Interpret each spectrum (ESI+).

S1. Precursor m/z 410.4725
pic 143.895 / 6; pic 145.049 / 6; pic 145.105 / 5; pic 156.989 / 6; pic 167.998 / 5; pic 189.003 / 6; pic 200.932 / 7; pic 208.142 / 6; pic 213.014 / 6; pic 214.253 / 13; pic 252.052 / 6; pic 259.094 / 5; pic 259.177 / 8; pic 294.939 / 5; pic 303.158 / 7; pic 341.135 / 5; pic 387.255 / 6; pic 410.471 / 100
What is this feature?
Best ion formula, uncertain: C28H60N+. Retention time: 526 s.

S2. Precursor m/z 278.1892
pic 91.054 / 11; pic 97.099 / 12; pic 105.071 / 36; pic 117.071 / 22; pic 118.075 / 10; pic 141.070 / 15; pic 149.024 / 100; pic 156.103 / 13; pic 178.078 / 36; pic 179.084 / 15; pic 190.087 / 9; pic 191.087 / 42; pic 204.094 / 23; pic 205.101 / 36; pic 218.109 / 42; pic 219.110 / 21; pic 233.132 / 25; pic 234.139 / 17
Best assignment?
The ion is C20H24N+. Retention time: 503 s.
Peak formulas, by exact mass: 233.132: C18H17+; 205.101: C16H13+; 191.087: C15H11+; 179.084: C14H11+; 141.070: C11H9+; 117.071: C9H9+; 105.071: C8H9+; 91.054: C7H7+

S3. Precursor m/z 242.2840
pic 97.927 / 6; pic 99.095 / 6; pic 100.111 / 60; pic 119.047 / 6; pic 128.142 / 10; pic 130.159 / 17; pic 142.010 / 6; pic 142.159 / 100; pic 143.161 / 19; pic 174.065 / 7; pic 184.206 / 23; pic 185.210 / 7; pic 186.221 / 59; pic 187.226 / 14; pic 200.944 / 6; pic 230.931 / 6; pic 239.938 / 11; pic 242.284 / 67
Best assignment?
The ion is C16H36N+. This scan alone may not settle the call. Retention time: 289 s.
Peak formulas, by exact mass: 242.284: C16H36N+ (precursor); 186.221: C12H28N+; 184.206: C12H26N+; 142.159: C9H20N+; 130.159: C8H20N+; 128.142: C8H18N+; 100.111: C6H14N+

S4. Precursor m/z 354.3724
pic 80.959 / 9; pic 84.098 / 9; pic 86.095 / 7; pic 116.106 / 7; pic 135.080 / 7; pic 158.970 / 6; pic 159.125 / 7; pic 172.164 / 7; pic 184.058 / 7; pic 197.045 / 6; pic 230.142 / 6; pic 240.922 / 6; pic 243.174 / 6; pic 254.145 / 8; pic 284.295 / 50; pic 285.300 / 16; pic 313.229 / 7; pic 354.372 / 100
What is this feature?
Likely formula C23H47NO ([M+H]+, ion C23H48NO+). Retention time: 571 s.

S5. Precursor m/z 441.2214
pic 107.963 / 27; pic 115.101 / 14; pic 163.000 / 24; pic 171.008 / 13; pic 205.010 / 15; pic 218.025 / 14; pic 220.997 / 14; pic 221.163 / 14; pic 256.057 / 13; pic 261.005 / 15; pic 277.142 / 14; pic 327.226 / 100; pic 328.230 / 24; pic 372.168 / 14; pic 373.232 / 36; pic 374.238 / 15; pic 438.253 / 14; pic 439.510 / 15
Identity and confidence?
No annotation. Retention time: 668 s.

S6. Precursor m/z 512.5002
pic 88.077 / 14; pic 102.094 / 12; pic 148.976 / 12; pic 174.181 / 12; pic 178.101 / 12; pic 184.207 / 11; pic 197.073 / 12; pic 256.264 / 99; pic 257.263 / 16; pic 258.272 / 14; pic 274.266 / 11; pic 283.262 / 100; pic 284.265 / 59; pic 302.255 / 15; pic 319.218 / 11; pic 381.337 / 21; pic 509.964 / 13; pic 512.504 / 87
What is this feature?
Best ion formula, uncertain: C32H66NO3+. This scan alone may not settle the call. Retention time: 549 s.

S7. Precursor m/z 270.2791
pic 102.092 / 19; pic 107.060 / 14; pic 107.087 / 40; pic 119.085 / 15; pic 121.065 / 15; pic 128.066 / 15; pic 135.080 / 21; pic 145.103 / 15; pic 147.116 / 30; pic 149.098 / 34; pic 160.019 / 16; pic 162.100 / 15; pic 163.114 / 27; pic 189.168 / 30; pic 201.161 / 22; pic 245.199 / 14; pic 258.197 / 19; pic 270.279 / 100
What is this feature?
Best ion formula, uncertain: C17H36NO+. Some main peaks are unassigned, so the spectrum may be mixed. Retention time: 484 s.

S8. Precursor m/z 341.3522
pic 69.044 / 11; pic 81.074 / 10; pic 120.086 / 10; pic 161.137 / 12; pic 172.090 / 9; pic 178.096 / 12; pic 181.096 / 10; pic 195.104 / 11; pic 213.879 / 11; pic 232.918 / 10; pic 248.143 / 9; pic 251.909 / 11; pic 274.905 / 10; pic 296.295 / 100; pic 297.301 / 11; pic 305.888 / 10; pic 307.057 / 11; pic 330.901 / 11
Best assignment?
Best ion formula, uncertain: C21H45N2O+. This scan alone may not settle the call. Retention time: 396 s.

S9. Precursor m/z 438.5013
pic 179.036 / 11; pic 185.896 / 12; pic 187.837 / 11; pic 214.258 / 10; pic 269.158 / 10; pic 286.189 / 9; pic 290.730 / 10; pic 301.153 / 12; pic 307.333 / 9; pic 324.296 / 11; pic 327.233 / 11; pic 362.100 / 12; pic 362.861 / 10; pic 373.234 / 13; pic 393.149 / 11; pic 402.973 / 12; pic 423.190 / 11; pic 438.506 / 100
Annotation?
Best ion formula, uncertain: C30H64N+. This scan alone may not settle the call. Retention time: 564 s.

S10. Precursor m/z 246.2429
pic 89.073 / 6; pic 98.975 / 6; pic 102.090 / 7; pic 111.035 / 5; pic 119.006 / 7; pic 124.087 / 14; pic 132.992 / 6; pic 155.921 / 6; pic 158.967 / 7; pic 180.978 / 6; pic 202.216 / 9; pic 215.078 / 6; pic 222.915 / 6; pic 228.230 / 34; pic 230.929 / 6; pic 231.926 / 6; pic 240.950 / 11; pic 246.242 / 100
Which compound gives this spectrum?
Best ion formula, uncertain: C14H32NO2+. Retention time: 274 s.

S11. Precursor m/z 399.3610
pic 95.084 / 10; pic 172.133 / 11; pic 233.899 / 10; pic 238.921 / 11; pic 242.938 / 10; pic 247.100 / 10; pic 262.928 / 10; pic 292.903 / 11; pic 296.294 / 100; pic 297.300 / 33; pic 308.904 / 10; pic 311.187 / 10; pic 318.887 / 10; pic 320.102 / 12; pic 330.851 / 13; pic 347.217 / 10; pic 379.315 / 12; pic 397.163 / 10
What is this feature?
Best ion formula, uncertain: C23H47N2O3+. Retention time: 388 s.

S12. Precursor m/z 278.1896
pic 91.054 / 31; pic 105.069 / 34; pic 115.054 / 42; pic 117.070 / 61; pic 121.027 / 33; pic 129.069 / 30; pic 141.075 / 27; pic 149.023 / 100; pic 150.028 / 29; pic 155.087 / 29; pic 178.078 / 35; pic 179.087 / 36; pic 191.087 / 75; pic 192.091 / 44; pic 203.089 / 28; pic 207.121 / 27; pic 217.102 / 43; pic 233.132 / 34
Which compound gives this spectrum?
The ion is C20H24N+. Some main peaks are unassigned, so the spectrum may be mixed. Retention time: 538 s.

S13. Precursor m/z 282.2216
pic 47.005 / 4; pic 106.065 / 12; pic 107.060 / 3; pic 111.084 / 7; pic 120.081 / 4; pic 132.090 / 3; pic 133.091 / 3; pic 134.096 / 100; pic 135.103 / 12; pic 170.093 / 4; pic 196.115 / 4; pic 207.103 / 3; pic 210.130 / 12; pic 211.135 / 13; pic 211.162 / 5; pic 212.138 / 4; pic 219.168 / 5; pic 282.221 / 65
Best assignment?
Likely DBDPA, CC(C)(C)c1ccc(Nc2ccc(C(C)(C)C)cc2)cc1 or a close isomer (C20H27N, [M+H]+). This scan alone may not settle the call. Retention time: 499 s.
Peak formulas, by exact mass: 282.221: C20H28N+ (precursor); 134.096: C9H12N+; 106.065: C7H8N+
Structure candidates for C20H27N [M+H]+, most likely first: DBDPA, CC(C)(C)c1ccc(Nc2ccc(C(C)(C)C)cc2)cc1, p=47%; N-phenyl-4-(2,4,4-trimethylpentan-2-yl)aniline, CC(C)(C)CC(C)(C)c1ccc(Nc2ccccc2)cc1, p=14%; other, p=39%

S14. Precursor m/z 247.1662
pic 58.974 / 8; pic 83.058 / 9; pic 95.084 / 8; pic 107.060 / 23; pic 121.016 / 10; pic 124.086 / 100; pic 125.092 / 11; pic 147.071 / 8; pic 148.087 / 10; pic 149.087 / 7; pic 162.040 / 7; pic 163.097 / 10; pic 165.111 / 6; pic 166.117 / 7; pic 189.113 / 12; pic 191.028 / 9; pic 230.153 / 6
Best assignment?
Best ion formula, uncertain: C12H19N6+. This scan alone may not settle the call. Retention time: 619 s.
Peak formulas, by exact mass: 189.113: C10H13N4+; 163.097: C8H11N4+; 148.087: C8H10N3+; 124.086: C6H10N3+; 107.060: C6H7N2+

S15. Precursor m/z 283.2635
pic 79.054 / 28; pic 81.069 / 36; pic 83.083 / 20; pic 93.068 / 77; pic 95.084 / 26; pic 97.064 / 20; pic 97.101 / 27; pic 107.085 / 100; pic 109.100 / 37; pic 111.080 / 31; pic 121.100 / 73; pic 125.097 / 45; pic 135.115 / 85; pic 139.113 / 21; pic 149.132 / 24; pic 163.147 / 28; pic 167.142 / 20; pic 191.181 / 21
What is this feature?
Likely formula C18H34O2 ([M+H]+, ion C18H35O2+). Retention time: 432 s.
Peak formulas, by exact mass: 167.142: C11H19O+; 149.132: C11H17+; 125.097: C8H13O+; 121.100: C9H13+; 111.080: C7H11O+; 109.100: C8H13+; 107.085: C8H11+; 97.101: C7H13+; 97.064: C6H9O+; 81.069: C6H9+; 79.054: C6H7+

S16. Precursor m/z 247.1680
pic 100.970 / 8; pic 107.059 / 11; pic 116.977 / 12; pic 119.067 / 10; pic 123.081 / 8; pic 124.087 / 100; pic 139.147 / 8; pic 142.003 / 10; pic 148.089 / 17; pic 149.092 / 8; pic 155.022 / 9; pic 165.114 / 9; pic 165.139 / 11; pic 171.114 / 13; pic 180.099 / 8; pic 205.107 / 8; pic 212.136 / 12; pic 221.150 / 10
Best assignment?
Best ion formula, uncertain: C12H19N6+. This scan alone may not settle the call. Retention time: 522 s.
Peak formulas, by exact mass: 221.150: C10H17N6+; 165.139: C10H17N2+; 165.114: C8H13N4+; 124.087: C6H10N3+; 107.059: C6H7N2+

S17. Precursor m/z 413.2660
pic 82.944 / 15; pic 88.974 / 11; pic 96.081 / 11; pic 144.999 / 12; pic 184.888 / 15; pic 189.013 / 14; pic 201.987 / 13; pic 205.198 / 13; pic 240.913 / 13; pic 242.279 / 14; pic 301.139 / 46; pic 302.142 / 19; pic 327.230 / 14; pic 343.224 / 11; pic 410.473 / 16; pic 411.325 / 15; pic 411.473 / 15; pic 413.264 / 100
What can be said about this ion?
Likely formula C24H38O4 ([M+Na]+, ion C24H38NaO4+). Some main peaks are unassigned, so the spectrum may be mixed. Retention time: 553 s.

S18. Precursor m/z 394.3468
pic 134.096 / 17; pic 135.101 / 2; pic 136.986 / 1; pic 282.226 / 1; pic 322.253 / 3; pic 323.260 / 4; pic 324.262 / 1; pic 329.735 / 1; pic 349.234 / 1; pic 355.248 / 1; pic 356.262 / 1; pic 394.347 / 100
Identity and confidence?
[M+H]+ of C28H43N, probably DODPA, CC(C)(C)CC(C)(C)c1ccc(Nc2ccc(C(C)(C)CC(C)(C)C)cc2)cc1. Retention time: 589 s.
Peak formulas, by exact mass: 394.347: C28H44N+ (precursor); 322.253: C23H32N+ from *C(C)(C)c1ccc(Nc2ccc(C(C)(C)CC(C)(C)C)cc2)cc1; 134.096: C9H12N+
Structure candidates for C28H43N [M+H]+, most likely first: DODPA, CC(C)(C)CC(C)(C)c1ccc(Nc2ccc(C(C)(C)CC(C)(C)C)cc2)cc1, p=70%; CCCCCC(C)(C)c1ccc(Nc2ccc(C(C)(C)CCCCC)cc2)cc1, p=12%; CCC(C)(C)C(C)(C)c1ccc(Nc2ccc(C(C)(C)C(C)(C)CC)cc2)cc1, p=4%; other, p=14%

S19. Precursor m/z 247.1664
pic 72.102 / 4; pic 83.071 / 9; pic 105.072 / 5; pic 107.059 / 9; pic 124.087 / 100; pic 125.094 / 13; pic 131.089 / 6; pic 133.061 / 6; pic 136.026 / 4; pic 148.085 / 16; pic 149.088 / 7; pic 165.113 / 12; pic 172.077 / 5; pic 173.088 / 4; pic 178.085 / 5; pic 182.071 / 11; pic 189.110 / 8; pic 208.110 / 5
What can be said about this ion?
The ion is C12H19N6+. This scan alone may not settle the call. Retention time: 587 s.
Peak formulas, by exact mass: 165.113: C8H13N4+; 124.087: C6H10N3+

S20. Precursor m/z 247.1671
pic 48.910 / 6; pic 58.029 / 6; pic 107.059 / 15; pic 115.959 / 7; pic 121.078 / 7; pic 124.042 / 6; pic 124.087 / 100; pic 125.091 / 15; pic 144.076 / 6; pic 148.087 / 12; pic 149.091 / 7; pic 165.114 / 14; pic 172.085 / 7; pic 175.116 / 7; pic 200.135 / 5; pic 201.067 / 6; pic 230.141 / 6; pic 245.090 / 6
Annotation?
The ion is C12H19N6+. This scan alone may not settle the call. Retention time: 555 s.
Peak formulas, by exact mass: 230.141: C12H16N5+; 165.114: C8H13N4+; 148.087: C8H10N3+; 124.087: C6H10N3+; 107.059: C6H7N2+

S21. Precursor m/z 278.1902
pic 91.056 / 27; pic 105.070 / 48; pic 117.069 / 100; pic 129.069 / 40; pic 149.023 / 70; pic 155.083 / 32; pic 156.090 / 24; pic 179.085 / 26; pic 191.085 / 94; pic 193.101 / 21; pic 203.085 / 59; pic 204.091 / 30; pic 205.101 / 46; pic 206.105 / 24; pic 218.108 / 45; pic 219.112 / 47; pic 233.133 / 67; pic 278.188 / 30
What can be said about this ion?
The ion is C20H24N+. Some main peaks are unassigned, so the spectrum may be mixed. Retention time: 573 s.

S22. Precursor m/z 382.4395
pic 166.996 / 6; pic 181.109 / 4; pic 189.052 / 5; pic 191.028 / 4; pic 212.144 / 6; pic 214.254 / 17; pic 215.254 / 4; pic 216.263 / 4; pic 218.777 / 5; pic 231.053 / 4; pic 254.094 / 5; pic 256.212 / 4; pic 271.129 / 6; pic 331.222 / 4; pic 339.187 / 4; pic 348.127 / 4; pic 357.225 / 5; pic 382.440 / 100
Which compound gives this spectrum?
Best ion formula, uncertain: C26H56N+. This scan alone may not settle the call. Retention time: 497 s.

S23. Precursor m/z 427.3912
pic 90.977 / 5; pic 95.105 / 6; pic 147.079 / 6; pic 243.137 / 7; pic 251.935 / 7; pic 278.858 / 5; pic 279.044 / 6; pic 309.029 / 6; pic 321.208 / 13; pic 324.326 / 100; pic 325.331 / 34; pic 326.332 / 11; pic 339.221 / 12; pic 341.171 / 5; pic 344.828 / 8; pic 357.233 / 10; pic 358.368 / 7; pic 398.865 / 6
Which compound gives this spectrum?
Best ion formula, uncertain: C25H51N2O3+. Retention time: 427 s.
Peak formulas, by exact mass: 358.368: C22H48NO2+; 324.326: C21H42NO+; 147.079: C10H11O+
Structure candidates for C25H50N2O3 [M+H]+, most likely first: carboxymethyl-dimethyl-[3-(octadecanoylamino)propyl]azanium, CCCCCCCCCCCCCCCCCC(=O)NCCC[N+](C)(C)CC(=O)[O-], p=39%; CC(C)CCCCCCCCCCCCCCC(=O)NCCC[N+](C)(C)CC(=O)[O-], p=3%; other, p=58%

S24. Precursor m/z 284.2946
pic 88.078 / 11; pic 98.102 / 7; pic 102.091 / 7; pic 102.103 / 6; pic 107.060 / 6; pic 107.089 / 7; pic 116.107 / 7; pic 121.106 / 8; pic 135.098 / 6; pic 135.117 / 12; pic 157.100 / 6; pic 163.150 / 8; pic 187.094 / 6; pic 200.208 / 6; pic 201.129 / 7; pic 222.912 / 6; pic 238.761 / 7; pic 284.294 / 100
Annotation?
Best ion formula, uncertain: C18H38NO+. Retention time: 510 s.

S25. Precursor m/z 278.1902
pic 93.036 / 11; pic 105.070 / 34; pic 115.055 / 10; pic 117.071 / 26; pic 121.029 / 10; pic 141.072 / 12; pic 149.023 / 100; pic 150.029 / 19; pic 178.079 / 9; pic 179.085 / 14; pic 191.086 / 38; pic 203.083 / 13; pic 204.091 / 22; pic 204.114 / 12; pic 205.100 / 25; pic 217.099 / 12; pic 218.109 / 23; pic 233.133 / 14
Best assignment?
The ion is C20H24N+. Some main peaks are unassigned, so the spectrum may be mixed. Retention time: 440 s.

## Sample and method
Instrument: maXis
Study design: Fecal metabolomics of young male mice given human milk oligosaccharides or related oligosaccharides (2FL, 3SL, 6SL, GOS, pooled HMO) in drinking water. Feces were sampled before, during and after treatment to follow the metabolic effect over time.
Run type: blank
Method: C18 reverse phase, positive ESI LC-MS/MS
Tags: Metabolomics
MassIVE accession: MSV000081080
